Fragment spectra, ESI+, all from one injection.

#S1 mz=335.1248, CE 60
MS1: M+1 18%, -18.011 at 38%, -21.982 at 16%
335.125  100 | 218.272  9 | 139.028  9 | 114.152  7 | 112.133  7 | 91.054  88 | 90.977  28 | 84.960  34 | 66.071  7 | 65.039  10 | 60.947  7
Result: Likely Benzyl butyl phthalate, CCCCOC(=O)c1ccccc1C(=O)OCc1ccccc1 or a close isomer (C19H20O4, [M+Na]+). Likely class: Benzene and substituted derivatives. Observed at 11.2 min.
Peak assignments: 65.039 C5H5+; 91.054 C7H7+; 335.125 C19H20NaO4+ precursor
Ranked candidates for C19H20O4 [M+Na]+: 0.85 Benzyl butyl phthalate, CCCCOC(=O)c1ccccc1C(=O)OCc1ccccc1; 0.15 not listed

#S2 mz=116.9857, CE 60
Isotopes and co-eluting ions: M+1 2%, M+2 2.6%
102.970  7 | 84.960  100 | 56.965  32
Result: Reads as inorganic or metal-containing ion. Observed at 11.2 min.

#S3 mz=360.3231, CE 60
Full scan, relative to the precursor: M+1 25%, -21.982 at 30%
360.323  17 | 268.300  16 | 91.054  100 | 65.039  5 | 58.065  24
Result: A weak lead: FA 22:1 amide, C22H43NO, [M+Na]+. Another ion of the same compound would help confirm this. Observed at 11.3 min.
Peak assignments: 58.065 C3H8N+; 65.039 C5H5+; 91.054 C7H7+; 268.300 C18H38N+ loss of C4H5NaO; 360.323 C22H43NNaO+ precursor

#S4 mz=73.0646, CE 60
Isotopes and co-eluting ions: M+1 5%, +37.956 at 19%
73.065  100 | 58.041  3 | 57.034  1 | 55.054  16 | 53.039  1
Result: Likely formula C4H8O ([M+H]+, ion C4H9O+). Likely class: Organooxygen compounds. Observed at 11.4 min.
Peak assignments: 55.054 C4H7+ loss of H2O; 57.034 C3H5O+ loss of CH4; 73.065 C4H9O+ precursor
Ranked candidates for C4H8O [M+H]+: 0.29 Butanone, CCC(C)=O; 0.11 2-methylpropanal, CC(C)C=O; 0.60 not listed

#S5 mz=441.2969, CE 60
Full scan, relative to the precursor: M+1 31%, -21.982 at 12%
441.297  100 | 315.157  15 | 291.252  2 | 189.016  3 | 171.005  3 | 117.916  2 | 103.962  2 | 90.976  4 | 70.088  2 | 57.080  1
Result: [M+Na]+ of C26H42O4; a weak lead is Diisononyl phthalate, CC(C)CCCCCCOC(=O)c1ccccc1C(=O)OCCCCCCC(C)C or something close to it. Likely class: Benzene and substituted derivatives. Observed at 11.4 min.
Peak assignments: 189.016 C8H6NaO4+; 315.157 C17H24NaO4+; 441.297 C26H42NaO4+ precursor
Ranked candidates for C26H42O4 [M+Na]+: 0.60 Diisononyl phthalate, CC(C)CCCCCCOC(=O)c1ccccc1C(=O)OCCCCCCC(C)C; 0.09 Bis(3,5,5-trimethylhexyl) phthalate, CC(CCOC(=O)c1ccccc1C(=O)OCCC(C)CC(C)(C)C)CC(C)(C)C; 0.05 Dinonyl phthalate, CCCCCCCCCOC(=O)c1ccccc1C(=O)OCCCCCCCCC; 0.04 Di(2,6-dimethyl-4-heptyl) phthalate, CC(C)CC(CC(C)C)OC(=O)c1ccccc1C(=O)OC(CC(C)C)CC(C)C; 0.22 not listed

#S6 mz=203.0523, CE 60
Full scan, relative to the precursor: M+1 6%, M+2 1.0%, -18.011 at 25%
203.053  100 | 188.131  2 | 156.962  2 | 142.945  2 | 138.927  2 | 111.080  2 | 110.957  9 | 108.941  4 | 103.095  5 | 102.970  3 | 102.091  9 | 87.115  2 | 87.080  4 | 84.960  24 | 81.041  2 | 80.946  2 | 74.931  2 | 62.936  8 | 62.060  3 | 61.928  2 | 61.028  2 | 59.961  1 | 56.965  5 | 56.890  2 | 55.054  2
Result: Reads as calcium adduct ion (CaC6H15N2OS+). Observed at 11.4 min.

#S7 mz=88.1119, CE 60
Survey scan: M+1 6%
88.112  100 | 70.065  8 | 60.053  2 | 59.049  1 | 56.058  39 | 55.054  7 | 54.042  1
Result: Tentative composition C5H14N+. Observed at 11.4 min.

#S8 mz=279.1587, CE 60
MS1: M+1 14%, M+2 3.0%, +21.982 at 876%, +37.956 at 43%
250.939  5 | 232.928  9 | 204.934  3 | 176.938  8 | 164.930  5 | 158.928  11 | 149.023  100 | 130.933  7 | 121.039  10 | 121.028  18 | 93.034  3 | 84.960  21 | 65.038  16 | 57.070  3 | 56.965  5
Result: [M+H]+ of C16H22O4; a weak lead is Dibutyl phthalate, CCCCOC(=O)c1ccccc1C(=O)OCCCC or something close to it. Likely class: Benzene and substituted derivatives. Observed at 11.5 min.
Peak assignments: 65.038 C5H5+; 121.028 C7H5O2+; 149.023 C8H5O3+
Ranked candidates for C16H22O4 [M+H]+: 0.67 Dibutyl phthalate, CCCCOC(=O)c1ccccc1C(=O)OCCCC; 0.06 Diisobutyl phthalate, CC(C)COC(=O)c1ccccc1C(=O)OCC(C)C; 0.27 not listed

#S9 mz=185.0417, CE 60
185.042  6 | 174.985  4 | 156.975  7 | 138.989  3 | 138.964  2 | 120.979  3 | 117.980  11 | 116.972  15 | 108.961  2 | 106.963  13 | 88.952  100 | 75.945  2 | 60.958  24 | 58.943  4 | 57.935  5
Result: Reads as inorganic or metal-containing ion. The spectrum may be mixed. Observed at 11.5 min.

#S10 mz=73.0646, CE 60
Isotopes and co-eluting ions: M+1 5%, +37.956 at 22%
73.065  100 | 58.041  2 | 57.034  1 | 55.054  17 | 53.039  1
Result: Likely formula C4H8O ([M+H]+, ion C4H9O+). Likely class: Organooxygen compounds. Observed at 11.5 min.
Peak assignments: 55.054 C4H7+ loss of H2O; 57.034 C3H5O+ loss of CH4; 73.065 C4H9O+ precursor
Ranked candidates for C4H8O [M+H]+: 0.29 Butanone, CCC(C)=O; 0.11 2-methylpropanal, CC(C)C=O; 0.60 not listed

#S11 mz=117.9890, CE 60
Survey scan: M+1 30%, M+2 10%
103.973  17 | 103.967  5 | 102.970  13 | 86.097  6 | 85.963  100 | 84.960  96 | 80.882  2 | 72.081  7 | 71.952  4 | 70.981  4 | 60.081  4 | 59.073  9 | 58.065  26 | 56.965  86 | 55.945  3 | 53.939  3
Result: Reads as inorganic or metal-containing ion. Observed at 11.5 min.

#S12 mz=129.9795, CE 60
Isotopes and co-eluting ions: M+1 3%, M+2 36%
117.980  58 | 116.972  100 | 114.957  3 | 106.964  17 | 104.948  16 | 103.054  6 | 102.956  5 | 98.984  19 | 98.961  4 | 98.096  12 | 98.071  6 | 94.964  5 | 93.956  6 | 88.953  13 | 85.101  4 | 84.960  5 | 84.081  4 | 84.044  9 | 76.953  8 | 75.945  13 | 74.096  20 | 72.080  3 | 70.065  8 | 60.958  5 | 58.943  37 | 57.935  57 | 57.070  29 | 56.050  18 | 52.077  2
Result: Reads as inorganic or metal-containing ion. Observed at 11.5 min.

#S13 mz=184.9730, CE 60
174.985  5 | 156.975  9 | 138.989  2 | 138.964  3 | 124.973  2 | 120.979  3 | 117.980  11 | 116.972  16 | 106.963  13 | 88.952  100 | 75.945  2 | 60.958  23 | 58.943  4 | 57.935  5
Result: Reads as inorganic or metal-containing ion. The spectrum may be mixed. Observed at 11.6 min.

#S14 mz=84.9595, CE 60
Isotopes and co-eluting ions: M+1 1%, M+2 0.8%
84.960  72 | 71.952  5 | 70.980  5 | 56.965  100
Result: Reads as inorganic or metal-containing ion. Observed at 11.6 min.

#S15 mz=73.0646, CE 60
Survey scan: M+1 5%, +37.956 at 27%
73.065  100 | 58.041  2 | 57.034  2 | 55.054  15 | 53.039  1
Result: Likely formula C4H8O ([M+H]+, ion C4H9O+). Likely class: Organooxygen compounds. Observed at 11.7 min.
Peak assignments: 55.054 C4H7+ loss of H2O; 57.034 C3H5O+ loss of CH4; 73.065 C4H9O+ precursor
Ranked candidates for C4H8O [M+H]+: 0.29 Butanone, CCC(C)=O; 0.11 2-methylpropanal, CC(C)C=O; 0.60 not listed

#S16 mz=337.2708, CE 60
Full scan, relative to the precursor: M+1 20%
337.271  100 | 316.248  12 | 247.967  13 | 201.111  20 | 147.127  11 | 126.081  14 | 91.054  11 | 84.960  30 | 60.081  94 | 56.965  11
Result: Fragments with one fitting formula: 91.054 C7H7+, 60.081 C3H10N+. Observed at 11.7 min.

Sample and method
Instrument: Thermo Q Exactive Orbitrap
Run type: pooled QC
Method: positive mode
Run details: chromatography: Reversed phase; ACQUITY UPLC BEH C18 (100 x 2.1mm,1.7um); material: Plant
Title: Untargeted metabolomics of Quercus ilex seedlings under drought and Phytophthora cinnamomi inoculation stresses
